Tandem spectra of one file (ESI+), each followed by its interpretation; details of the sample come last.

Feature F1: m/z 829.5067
829.5062 27 precursor
811.4988 11 C45H72NaO11+ (loss of H2O)
783.4651 18 C43H68NaO11+ (loss of C2H6O)
743.4346 100
741.4515 4
731.4276 5
703.4033 19
702.4308 5
701.4199 10
661.3950 4
647.3783 4
633.3606 4 C33H54NaO10+
591.3143 9
551.2832 5
519.2934 49
465.2035 5
371.1696 4
Assignment: Tentative composition C45H74NaO12+. A better scan would help confirm this. Elutes at 506 s.

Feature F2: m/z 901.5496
901.5495 100 precursor
827.4762 1 C38H71N2O17+ (loss of C4H10O)
747.6478 1
739.4907 1
599.3401 11 C26H51N2O13+
543.2780 14 C22H43N2O13+
542.3916 1 C26H56NO10+
381.2632 4 C22H37O5+
325.1988 1 C13H29N2O7+
307.1884 2
267.1581 1 C15H23O4+
211.1326 1 C12H19O3+
193.1221 1 C12H17O2+
89.0600 1 C4H9O2+
Assignment: Tentative composition C42H81N2O18+. This ion alone may not settle the call. Elutes at 507 s.

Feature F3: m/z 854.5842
854.5859 5 precursor
335.2592 5 C21H35O3+
291.2318 36 C19H31O2+
273.2225 5 C19H29O+
247.2058 23 C17H27O+
191.1065 5 C12H15O2+
177.1122 25 C8H17O4+
175.0964 9 C8H15O4+
165.0911 6 C10H13O2+
147.0807 6 C10H11O+
133.0861 80 C6H13O3+
131.0705 13 C6H11O3+
121.0652 6 C8H9O+
89.0603 100 C4H9O2+
87.0446 30 C4H7O2+
85.1018 19 C6H13+
71.0863 28 C5H11+
Assignment: Tentatively CCCCCCCCCc1ccc(OCCOCCOCCOCCOCCOCCOCCOCCOCCOCCOCCOCCOCCOCCO)cc1 or a related isomer (C43H80O15, [M+NH4]+). Class: Phenol ethers. Elutes at 507 s.
Structure candidates for C43H80O15 [M+NH4]+, most likely first: CCCCCCCCCc1ccc(OCCOCCOCCOCCOCCOCCOCCOCCOCCOCCOCCOCCOCCOCCO)cc1 33%; CCC(C)CCC(CC)c1ccc(OCCOCCOCCOCCOCCOCCOCCOCCOCCOCCOCCOCCOCCOCCO)cc1 6%; CCCCCCC(C)(C)c1ccc(OCCOCCOCCOCCOCCOCCOCCOCCOCCOCCOCCOCCOCCOCCO)cc1 4%; other 57%

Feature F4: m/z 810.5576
810.5612 6 precursor
335.2578 6 C21H35O3+
291.2319 36 C19H31O2+
273.2213 5 C19H29O+
247.2058 25 C17H27O+
221.1395 4 C10H21O5+
177.1123 24 C8H17O4+
175.0968 8 C8H15O4+
165.0914 8 C10H13O2+
147.0804 6 C10H11O+
133.0861 84 C6H13O3+
131.0705 12 C6H11O3+
121.0650 6 C8H9O+
89.0603 100 C4H9O2+
87.0446 28 C4H7O2+
85.1018 19 C6H13+
71.0863 28 C5H11+
57.0707 10 C4H9+
Assignment: Tentatively CCCCCCCCCc1ccc(OCCOCCOCCOCCOCCOCCOCCOCCOCCOCCOCCOCCOCCO)cc1 or a related isomer (C41H76O14, [M+NH4]+). Elutes at 508 s.
Structure candidates for C41H76O14 [M+NH4]+, most likely first: CCCCCCCCCc1ccc(OCCOCCOCCOCCOCCOCCOCCOCCOCCOCCOCCOCCOCCO)cc1 23%; CCCCCCC(C)(C)c1ccc(OCCOCCOCCOCCOCCOCCOCCOCCOCCOCCOCCOCCOCCO)cc1 5%; CCC(C)CCC(CC)c1ccc(OCCOCCOCCOCCOCCOCCOCCOCCOCCOCCOCCOCCOCCO)cc1 5%; CCCCCC(C)(CC)c1ccc(OCCOCCOCCOCCOCCOCCOCCOCCOCCOCCOCCOCCOCCO)cc1 3%; other 64%

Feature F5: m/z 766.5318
766.5264 5 precursor
335.2588 6 C21H35O3+
291.2320 39 C19H31O2+
273.2206 5 C19H29O+
247.2057 24 C17H27O+
221.1373 4
177.1124 25 C8H17O4+
175.0968 8 C8H15O4+
165.0912 8 C10H13O2+
147.0806 7 C10H11O+
133.0861 77 C6H13O3+
131.0704 11 C6H11O3+
121.0652 7 C8H9O+
89.0603 100 C4H9O2+
87.0447 27 C4H7O2+
85.1018 21 C6H13+
71.0863 28 C5H11+
57.0707 13 C4H9+
Assignment: Tentatively CCCCCCCCCc1ccc(OCCOCCOCCOCCOCCOCCOCCOCCOCCOCCOCCOCCO)cc1 or a related isomer (C39H72O13, [M+NH4]+). Elutes at 509 s.
Structure candidates for C39H72O13 [M+NH4]+, most likely first: CCCCCCCCCc1ccc(OCCOCCOCCOCCOCCOCCOCCOCCOCCOCCOCCOCCO)cc1 33%; CCCCCCC(C)(C)c1ccc(OCCOCCOCCOCCOCCOCCOCCOCCOCCOCCOCCOCCO)cc1 4%; other 63%

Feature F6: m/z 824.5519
611.4664 23 C39H63O5+
335.2574 100 C21H35O3+
333.2426 38 C21H33O3+
259.2055 35 C18H27O+
161.1324 18 C12H17+
159.1171 26 C12H15+
147.1168 21 C11H15+
135.1170 22 C10H15+
133.1013 29 C10H13+
121.1015 29 C9H13+
119.0859 20 C9H11+
109.1015 18 C8H13+
107.0859 21 C8H11+
105.0704 18 C8H9+
95.0861 32 C7H11+
93.0704 24 C7H9+
81.0705 31 C6H9+
67.0550 26 C5H7+
Assignment: Tentative composition C45H78NO12+. This ion alone may not settle the call. Elutes at 509 s.

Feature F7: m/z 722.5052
722.5057 50 precursor
705.4785 36 C37H69O12+ (loss of NH3)
478.2826 27
477.7812 41
477.2791 20
349.6605 13
349.1590 14
335.2579 14 C21H35O3+
291.2319 61 C19H31O2+
273.2214 9 C19H29O+
247.2057 29 C17H27O+
177.1123 38 C8H17O4+
175.0969 11 C8H15O4+
165.0911 12 C10H13O2+
147.0804 9 C10H11O+
133.0860 100 C6H13O3+
131.0704 15 C6H11O3+
121.0650 8 C8H9O+
Assignment: Tentatively CCCCCCCCCc1ccc(OCCOCCOCCOCCOCCOCCOCCOCCOCCOCCOCCO)cc1 or a related isomer (C37H68O12, [M+NH4]+). Class: Phenol ethers. Elutes at 511 s.
Structure candidates for C37H68O12 [M+NH4]+, most likely first: CCCCCCCCCc1ccc(OCCOCCOCCOCCOCCOCCOCCOCCOCCOCCOCCO)cc1 39%; CCCCCCC(C)(C)c1ccc(OCCOCCOCCOCCOCCOCCOCCOCCOCCOCCOCCO)cc1 5%; CCC(C)CCC(CC)c1ccc(OCCOCCOCCOCCOCCOCCOCCOCCOCCOCCOCCO)cc1 5%; CCCCCC(C)(CC)c1ccc(OCCOCCOCCOCCOCCOCCOCCOCCOCCOCCOCCO)cc1 4%; other 47%

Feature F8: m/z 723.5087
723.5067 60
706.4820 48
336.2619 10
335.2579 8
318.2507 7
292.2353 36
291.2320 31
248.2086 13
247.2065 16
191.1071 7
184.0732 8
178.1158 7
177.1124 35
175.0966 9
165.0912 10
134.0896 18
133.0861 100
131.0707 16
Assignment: Tentatively CCCCCCCCCc1ccc(OCCOCCOCCOCCOCCOCCOCCOCCOCCOCCOCCO)cc1 or a related isomer (C37H68O12, [M+NH4]+). Class: Phenol ethers. The selected precursor is its M+1 isotope peak. Elutes at 512 s.

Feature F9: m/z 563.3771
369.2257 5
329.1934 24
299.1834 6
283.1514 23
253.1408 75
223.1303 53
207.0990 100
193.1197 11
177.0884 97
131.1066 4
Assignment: Ranked ion formulas (unconfirmed): C27H56NaO10+ (97% of fragment height). If right, neutral C27H56O10, [M+Na]+. Assuming C27H56NaO10+: assigned ions: 329.1934 C15H30NaO6+, 299.1834 C14H28NaO5+, 131.1066 C7H15O2+. Elutes at 512 s.

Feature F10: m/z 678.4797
678.4795 8 precursor
661.4542 9 C35H65O11+ (loss of NH3)
335.2583 10 C21H35O3+
291.2322 54 C19H31O2+
247.2058 27 C17H27O+
209.1178 6 C12H17O3+
184.0729 6
177.1124 29 C8H17O4+
175.0966 6 C8H15O4+
165.0912 16 C10H13O2+
133.0861 89 C6H13O3+
131.0706 8 C6H11O3+
121.0649 9 C8H9O+
89.0603 100 C4H9O2+
87.0446 19 C4H7O2+
85.1019 20 C6H13+
71.0862 27 C5H11+
57.0707 9 C4H9+
Assignment: Tentatively CCCCCCCCCc1ccc(OCCOCCOCCOCCOCCOCCOCCOCCOCCOCCO)cc1 or a related isomer (C35H64O11, [M+NH4]+). Elutes at 512 s.
Structure candidates for C35H64O11 [M+NH4]+, most likely first: CCCCCCCCCc1ccc(OCCOCCOCCOCCOCCOCCOCCOCCOCCOCCO)cc1 18%; CCCCCCC(C)(C)c1ccc(OCCOCCOCCOCCOCCOCCOCCOCCOCCOCCO)cc1 14%; CC(C)CC(C)CC(C)c1ccc(OCCOCCOCCOCCOCCOCCOCCOCCOCCOCCO)cc1 6%; other 62%

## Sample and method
Sample origin: Quercus muehlenbergii
Mass spectrometer: Orbitrap Fusion
Material: leaf
Setting: botanical garden, adult live plants
Dataset: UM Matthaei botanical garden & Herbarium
Tags: Plant peptides
